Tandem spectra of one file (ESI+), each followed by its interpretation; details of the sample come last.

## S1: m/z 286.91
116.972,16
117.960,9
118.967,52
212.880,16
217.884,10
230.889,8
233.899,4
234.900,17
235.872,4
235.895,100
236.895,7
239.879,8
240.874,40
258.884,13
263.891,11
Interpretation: Likely inorganic or metal-containing ion. RT 433 s.

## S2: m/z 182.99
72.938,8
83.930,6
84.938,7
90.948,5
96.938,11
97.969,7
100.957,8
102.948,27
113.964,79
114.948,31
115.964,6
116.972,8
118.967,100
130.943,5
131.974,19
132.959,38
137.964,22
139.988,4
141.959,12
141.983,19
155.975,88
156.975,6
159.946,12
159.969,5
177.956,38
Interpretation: Likely inorganic or metal-containing ion. RT 435 s.

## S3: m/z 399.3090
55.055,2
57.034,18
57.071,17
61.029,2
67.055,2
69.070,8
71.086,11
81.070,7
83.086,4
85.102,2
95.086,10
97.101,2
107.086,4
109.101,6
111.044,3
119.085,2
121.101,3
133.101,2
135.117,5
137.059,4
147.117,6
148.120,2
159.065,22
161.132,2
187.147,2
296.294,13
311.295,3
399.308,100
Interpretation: Small ions: 147.117 C11H15+, 135.117 C10H15+, 133.101 C10H13+, 121.101 C9H13+, 111.044 C6H7O2+, 109.101 C8H13+, 107.086 C8H11+, 97.101 C7H13+, 95.086 C7H11+, 85.102 C6H13+, 83.086 C6H11+, 81.070 C6H9+, 71.086 C5H11+, 69.070 C5H9+, 67.055 C5H7+, 61.029 C2H5O2+. RT 456 s.

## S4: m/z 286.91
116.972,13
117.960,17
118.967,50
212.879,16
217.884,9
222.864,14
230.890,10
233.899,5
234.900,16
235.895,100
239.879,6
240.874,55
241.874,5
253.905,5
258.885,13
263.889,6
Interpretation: Likely inorganic or metal-containing ion. RT 458 s.

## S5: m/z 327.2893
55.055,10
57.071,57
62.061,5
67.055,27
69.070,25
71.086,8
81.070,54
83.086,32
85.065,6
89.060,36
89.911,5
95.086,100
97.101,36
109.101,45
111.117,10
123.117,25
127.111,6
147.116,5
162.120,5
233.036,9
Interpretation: Small ions: 127.111 C8H15O+, 123.117 C9H15+, 111.117 C8H15+, 109.101 C8H13+, 97.101 C7H13+, 95.086 C7H11+, 89.060 C4H9O2+, 85.065 C5H9O+, 83.086 C6H11+, 81.070 C6H9+, 71.086 C5H11+, 69.070 C5H9+, 67.055 C5H7+, 55.055 C4H7+. RT 463 s.

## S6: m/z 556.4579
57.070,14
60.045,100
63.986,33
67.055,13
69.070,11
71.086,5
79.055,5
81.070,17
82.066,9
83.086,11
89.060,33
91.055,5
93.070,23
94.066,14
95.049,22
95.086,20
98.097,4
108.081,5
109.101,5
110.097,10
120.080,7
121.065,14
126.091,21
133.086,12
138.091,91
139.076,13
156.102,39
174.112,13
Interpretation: Small ions: 174.112 C8H16NO3+, 156.102 C8H14NO2+, 139.076 C8H11O2+, 138.091 C8H12NO+, 133.086 C6H13O3+, 126.091 C7H12NO+, 121.065 C8H9O+, 110.097 C7H12N+, 95.086 C7H11+, 95.049 C6H7O+, 94.066 C6H8N+, 93.070 C7H9+, 89.060 C4H9O2+, 83.086 C6H11+, 82.066 C5H8N+, 81.070 C6H9+, 79.055 C6H7+, 69.070 C5H9+, 67.055 C5H7+. RT 477 s.

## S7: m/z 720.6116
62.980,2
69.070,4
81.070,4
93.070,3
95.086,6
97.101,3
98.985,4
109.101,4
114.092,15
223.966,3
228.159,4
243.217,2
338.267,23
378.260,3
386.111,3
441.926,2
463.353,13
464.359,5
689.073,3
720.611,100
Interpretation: Small ions: 114.092 C6H12NO+, 109.101 C8H13+, 97.101 C7H13+, 95.086 C7H11+, 93.070 C7H9+, 81.070 C6H9+, 69.070 C5H9+. RT 479 s.

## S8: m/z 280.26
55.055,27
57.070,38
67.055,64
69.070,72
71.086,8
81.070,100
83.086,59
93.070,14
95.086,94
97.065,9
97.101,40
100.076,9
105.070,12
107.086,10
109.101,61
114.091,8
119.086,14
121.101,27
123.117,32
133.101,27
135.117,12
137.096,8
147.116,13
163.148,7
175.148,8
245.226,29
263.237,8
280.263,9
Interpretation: Small ions: 71.086 C5H11+, 69.070 C5H9+, 67.055 C5H7+, 55.055 C4H7+. RT 482 s.

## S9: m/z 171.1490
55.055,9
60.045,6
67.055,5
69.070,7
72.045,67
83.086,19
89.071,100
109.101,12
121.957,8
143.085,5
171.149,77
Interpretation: Small ions: 109.101 C8H13+, 89.071 C3H9N2O+, 83.086 C6H11+, 72.045 C3H6NO+, 69.070 C5H9+, 67.055 C5H7+, 60.045 C2H6NO+, 55.055 C4H7+. RT 489 s.

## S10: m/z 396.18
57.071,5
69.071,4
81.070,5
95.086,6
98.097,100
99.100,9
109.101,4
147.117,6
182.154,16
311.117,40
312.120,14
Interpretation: Small ions: 147.117 C11H15+, 98.097 C6H12N+, 95.086 C7H11+, 81.070 C6H9+. RT 490 s.

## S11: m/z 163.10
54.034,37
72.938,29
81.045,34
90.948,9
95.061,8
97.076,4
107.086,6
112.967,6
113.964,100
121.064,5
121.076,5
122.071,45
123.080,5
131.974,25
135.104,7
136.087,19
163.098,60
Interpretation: Small ions: 107.086 C8H11+, 95.061 C5H7N2+, 81.045 C4H5N2+. RT 492 s.

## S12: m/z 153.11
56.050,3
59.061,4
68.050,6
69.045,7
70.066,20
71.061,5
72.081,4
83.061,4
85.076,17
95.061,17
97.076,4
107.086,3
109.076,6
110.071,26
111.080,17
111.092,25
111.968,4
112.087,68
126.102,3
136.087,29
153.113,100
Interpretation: Small ions: 85.076 C4H9N2+, 72.081 C4H10N+, 71.061 C3H7N2+, 70.066 C4H8N+, 59.061 C2H7N2+. RT 493 s.

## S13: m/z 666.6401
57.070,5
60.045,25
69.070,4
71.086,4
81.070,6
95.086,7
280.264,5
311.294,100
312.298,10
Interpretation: Small ions: 95.086 C7H11+, 81.070 C6H9+. RT 493 s.

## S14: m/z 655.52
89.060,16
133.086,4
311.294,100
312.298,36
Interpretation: Best ion formula, uncertain: C34H72NO10+. What was isolated is the M+1 isotope of that ion. RT 500 s.

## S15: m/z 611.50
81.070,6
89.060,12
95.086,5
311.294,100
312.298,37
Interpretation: Small ions: 95.086 C7H11+, 89.060 C4H9O2+, 81.070 C6H9+. RT 500 s.

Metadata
Sample origin: Euphorbiaceae
MS platform: Q-Exactive Plus
Preparation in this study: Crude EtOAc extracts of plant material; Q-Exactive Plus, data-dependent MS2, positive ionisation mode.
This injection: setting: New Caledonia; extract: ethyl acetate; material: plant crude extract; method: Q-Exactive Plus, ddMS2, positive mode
Dataset: New Caledonian Euphorbiaceae part1
